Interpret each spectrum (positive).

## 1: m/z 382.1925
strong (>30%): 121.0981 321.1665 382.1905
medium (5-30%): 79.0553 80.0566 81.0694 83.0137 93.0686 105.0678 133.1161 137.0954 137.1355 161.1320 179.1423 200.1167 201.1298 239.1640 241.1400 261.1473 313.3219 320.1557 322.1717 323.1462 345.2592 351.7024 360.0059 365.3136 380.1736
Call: Best ion formula, uncertain: C18H30NaO7+. The selected precursor is its M+1 isotope peak. Retention 281 s.

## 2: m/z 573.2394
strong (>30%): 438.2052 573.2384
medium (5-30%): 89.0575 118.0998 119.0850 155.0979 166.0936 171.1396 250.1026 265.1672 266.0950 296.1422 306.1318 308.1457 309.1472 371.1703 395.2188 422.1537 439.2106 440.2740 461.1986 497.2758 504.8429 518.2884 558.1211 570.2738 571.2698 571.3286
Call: Best ion formula, uncertain: C33H34FN2O6+. Likely class: Pyrroles. This scan alone may not settle the call. Retention 281 s.
Peak formulas, by exact mass: m/z 119.0850 C9H11+ | m/z 155.0979 C8H12FN2+ | m/z 250.1026 C17H13FN+ | m/z 266.0950 C20H12N+ | m/z 306.1318 C16H20NO5+ | m/z 371.1703 C21H25NO5+• | m/z 573.2384 precursor

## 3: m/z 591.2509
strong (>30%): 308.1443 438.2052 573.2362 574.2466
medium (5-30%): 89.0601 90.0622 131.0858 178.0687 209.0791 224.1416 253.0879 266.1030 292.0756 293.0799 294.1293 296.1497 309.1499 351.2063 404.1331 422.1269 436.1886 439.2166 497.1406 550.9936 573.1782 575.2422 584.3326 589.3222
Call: Ion C33H36FN2O7+, likely [M+H]+ of C33H35FN2O7; structure open. This scan alone may not settle the call. Retention 282 s.
Peak formulas, by exact mass: m/z 209.0791 C11H13O4+ | m/z 224.1416 C16H18N+ | m/z 294.1293 C19H17FNO+ | m/z 422.1269 C23H19FN2O5+• | m/z 573.2362 C33H34FN2O6+ loss of H2O | m/z 574.2466 C33H35FN2O6+•

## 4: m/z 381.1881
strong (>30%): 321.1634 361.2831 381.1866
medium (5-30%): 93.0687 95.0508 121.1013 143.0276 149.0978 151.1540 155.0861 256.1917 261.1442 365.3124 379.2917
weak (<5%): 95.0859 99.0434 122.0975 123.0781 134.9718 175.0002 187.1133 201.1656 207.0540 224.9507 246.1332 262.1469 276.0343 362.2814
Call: Best ion formula, uncertain: C18H30NaO7+. This scan alone may not settle the call. Retention 283 s.

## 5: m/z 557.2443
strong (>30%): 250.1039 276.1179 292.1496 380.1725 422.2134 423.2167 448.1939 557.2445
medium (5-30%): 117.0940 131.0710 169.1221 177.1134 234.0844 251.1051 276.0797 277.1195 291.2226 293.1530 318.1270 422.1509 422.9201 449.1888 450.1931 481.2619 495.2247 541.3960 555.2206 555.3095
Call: Ion C33H34FN2O5+, likely [M+H]+ of C33H33FN2O5; structure open. Likely class: Pyrroles. Retention 285 s.
Chance of each structure for C33H33FN2O5 [M+H]+: O-Hydroxyatorvastatin lactone, CC(C)c1c(C(=O)Nc2ccccc2O)c(-c2ccccc2)c(-c2ccc(F)cc2)n1CCC1CC(O)CC(=O)O1, p=0.14 | P-Hydroxyatorvastatin lactone, CC(C)c1c(C(=O)Nc2ccc(O)cc2)c(-c2ccccc2)c(-c2ccc(F)cc2)n1CCC1CC(O)CC(=O)O1, p=0.13 | CC(C)c1c(C(=O)Nc2ccc(O)cc2)c(-c2ccccc2)c(-c2ccc(F)cc2)n1CCC(O)CC=CC(=O)O (in silico), p=0.06 | not listed, p=0.67
Peak formulas, by exact mass: m/z 169.1221 C10H17O2+ | m/z 276.1179 C19H15FN+ | m/z 292.1496 C20H19FN+ | m/z 422.2134 C26H29FNO3+ | m/z 423.2167 C26H31O5+ | m/z 448.1939 C30H25FN2O+• | m/z 449.1888 C31H26FO2+ | m/z 557.2445 precursor

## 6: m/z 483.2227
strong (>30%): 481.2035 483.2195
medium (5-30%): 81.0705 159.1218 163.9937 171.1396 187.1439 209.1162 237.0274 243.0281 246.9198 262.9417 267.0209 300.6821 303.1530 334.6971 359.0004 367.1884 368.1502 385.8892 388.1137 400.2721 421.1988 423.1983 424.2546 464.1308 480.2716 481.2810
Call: Best ion formula, uncertain: C24H35O10+. This spectrum alone may not be enough to confirm it. Retention 285 s.

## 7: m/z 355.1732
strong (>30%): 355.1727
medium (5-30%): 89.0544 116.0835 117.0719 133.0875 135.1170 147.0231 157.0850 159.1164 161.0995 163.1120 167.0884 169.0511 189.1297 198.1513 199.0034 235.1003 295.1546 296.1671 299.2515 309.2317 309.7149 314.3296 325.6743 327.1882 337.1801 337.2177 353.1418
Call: By mass alone: 163.1120 C11H15O+, 159.1164 C12H15+, 135.1170 C10H15+. Formula: undetermined. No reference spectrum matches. Retention 286 s.

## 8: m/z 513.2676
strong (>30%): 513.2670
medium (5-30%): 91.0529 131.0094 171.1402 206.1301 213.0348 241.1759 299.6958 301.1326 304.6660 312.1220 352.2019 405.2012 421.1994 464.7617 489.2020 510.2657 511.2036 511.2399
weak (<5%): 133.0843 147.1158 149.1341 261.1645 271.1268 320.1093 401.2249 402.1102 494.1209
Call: Best ion formula, uncertain: C25H38N4NaO6+. This spectrum alone may not be enough to confirm it. Retention 286 s.
Peak formulas, by exact mass: m/z 91.0529 C7H7+ | m/z 147.1158 C11H15+ | m/z 206.1301 C13H18O2+• | m/z 241.1759 C12H26NaO3+ | m/z 261.1645 C20H21+ | m/z 312.1220 C18H18NO4+ | m/z 320.1093 C14H19NNaO6+ | m/z 401.2249 C20H32N3NaO4+• | m/z 513.2670 precursor

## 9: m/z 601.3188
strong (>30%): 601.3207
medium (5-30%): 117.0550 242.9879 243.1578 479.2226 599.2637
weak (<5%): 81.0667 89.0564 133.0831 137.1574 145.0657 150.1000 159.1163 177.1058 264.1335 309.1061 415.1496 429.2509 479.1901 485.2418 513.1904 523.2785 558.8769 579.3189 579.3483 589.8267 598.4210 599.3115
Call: By mass alone: 159.1163 C12H15+, 117.0550 C5H9O3+. Formula: undetermined. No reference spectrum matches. Retention 287 s.

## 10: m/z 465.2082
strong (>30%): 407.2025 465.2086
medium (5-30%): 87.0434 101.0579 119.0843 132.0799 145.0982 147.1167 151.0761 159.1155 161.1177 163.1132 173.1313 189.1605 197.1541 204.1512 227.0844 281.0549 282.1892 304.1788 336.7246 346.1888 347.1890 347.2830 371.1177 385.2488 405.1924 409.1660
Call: Best ion formula, uncertain: C22H34NaO9+. This scan alone may not settle the call. Retention 290 s.

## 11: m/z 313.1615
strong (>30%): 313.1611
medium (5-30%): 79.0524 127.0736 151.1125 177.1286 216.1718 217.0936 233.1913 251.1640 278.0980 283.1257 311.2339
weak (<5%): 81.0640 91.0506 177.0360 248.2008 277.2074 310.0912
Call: Best ion formula, uncertain: C14H26NaO6+. This scan alone may not settle the call. Retention 290 s.

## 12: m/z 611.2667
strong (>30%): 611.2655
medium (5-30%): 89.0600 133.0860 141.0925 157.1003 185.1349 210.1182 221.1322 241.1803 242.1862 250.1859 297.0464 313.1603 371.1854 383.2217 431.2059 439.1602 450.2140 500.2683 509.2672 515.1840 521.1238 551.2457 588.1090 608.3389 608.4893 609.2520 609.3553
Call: Best ion formula, uncertain: C28H44NaO13+. Retention 291 s.

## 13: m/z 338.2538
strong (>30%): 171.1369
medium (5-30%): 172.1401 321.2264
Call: Likely 2-[2-[2-(2-hydroxyethoxy)ethoxy]ethoxy]ethyl octanoate, CCCCCCCC(=O)OCCOCCOCCOCCO (C16H32O6, [M+NH4]+). Likely class: Fatty Acyls. Retention 291 s.
Chance of each structure for C16H32O6 [M+NH4]+: 2-[2-[2-(2-hydroxyethoxy)ethoxy]ethoxy]ethyl octanoate, CCCCCCCC(=O)OCCOCCOCCOCCO, p=0.70 | CCCCC(CC)C(=O)OCCOCCOCCOCCO, p=0.04 | not listed, p=0.26
Peak formulas, by exact mass: m/z 171.1369 C10H19O2+ | m/z 321.2264 C16H33O6+ loss of NH3

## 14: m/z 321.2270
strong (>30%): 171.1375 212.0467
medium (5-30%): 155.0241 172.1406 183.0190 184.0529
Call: Tentatively 2-[2-[2-(2-hydroxyethoxy)ethoxy]ethoxy]ethyl octanoate, CCCCCCCC(=O)OCCOCCOCCOCCO (C16H32O6, [M+H]+). Likely class: Fatty Acyls. Retention 292 s.
Chance of each structure for C16H32O6 [M+H]+: 2-[2-[2-(2-hydroxyethoxy)ethoxy]ethoxy]ethyl octanoate, CCCCCCCC(=O)OCCOCCOCCOCCO, p=0.56 | not listed, p=0.44
Peak formulas, by exact mass: m/z 171.1375 C10H19O2+

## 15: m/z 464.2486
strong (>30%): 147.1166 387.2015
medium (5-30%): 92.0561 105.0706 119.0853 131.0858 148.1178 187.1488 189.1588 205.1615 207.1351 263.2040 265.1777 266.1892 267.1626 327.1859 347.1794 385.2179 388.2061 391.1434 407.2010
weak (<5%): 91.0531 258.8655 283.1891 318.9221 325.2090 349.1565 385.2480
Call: Best ion formula, uncertain: C21H38NO10+. Retention 293 s.
Peak formulas, by exact mass: m/z 91.0531 C7H7+ | m/z 105.0706 C8H9+ | m/z 119.0853 C9H11+ | m/z 131.0858 C10H11+ | m/z 147.1166 C11H15+ | m/z 265.1777 C16H25O3+ | m/z 266.1892 C19H24N+ | m/z 267.1626 C18H21NO+• | m/z 283.1891 C16H27O4+ | m/z 387.2015 C19H31O8+ loss of C2H7NO2

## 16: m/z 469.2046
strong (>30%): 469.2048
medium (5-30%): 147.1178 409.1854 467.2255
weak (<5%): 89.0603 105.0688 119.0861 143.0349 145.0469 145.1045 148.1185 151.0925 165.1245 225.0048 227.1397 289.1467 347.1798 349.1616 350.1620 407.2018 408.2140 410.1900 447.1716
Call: Best ion formula, uncertain: C21H34NaO10+. This scan alone may not settle the call. Retention 294 s.

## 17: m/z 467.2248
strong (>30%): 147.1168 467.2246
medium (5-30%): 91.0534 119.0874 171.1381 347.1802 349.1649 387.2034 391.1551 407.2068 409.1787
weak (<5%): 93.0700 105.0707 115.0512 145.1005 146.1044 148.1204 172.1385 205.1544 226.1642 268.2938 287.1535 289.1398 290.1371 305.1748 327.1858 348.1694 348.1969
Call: Best ion formula, uncertain: C22H36NaO9+. This scan alone may not settle the call. Retention 295 s.
Peak formulas, by exact mass: m/z 91.0534 C7H7+ | m/z 93.0700 C7H9+ | m/z 145.1005 C11H13+ | m/z 147.1168 C11H15+ | m/z 171.1381 C10H19O2+ | m/z 205.1544 C12H22NaO+ | m/z 289.1398 C15H22NaO4+ | m/z 305.1748 C18H25O4+ | m/z 347.1802 C18H28NaO5+ | m/z 349.1649 C19H25O6+ | m/z 407.2068 C22H31O7+ loss of H5NaO2

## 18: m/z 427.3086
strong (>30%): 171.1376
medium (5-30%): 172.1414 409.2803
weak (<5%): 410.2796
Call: Formula candidates: C25H39N4O2+ (62% of fragment height). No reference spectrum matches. Retention 296 s.

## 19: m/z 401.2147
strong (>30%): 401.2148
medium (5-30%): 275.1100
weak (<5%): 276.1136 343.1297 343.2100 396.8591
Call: Ion C18H34NaO8+, likely [M+Na]+ of C18H34O8; structure open. Likely class: Carboxylic acids and derivatives. This scan alone may not settle the call. Retention 297 s.
Chance of each structure for C18H34O8 [M+Na]+: CCCCCCCC(=O)OCCOCCOCCOCCOCC(=O)O, p=0.44 | CCCCC(CC)C(=O)OCCOCCOCCOCCOCC(=O)O, p=0.23 | not listed, p=0.33

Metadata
Species: Homo sapiens
MS platform: maXis
Preparation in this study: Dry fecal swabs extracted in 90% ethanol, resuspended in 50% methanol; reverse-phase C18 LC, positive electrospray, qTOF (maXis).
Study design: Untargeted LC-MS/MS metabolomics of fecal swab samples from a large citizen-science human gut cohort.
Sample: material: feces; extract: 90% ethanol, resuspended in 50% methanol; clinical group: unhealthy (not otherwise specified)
Study: AmericanGut3K dataset
Tags: Fecal
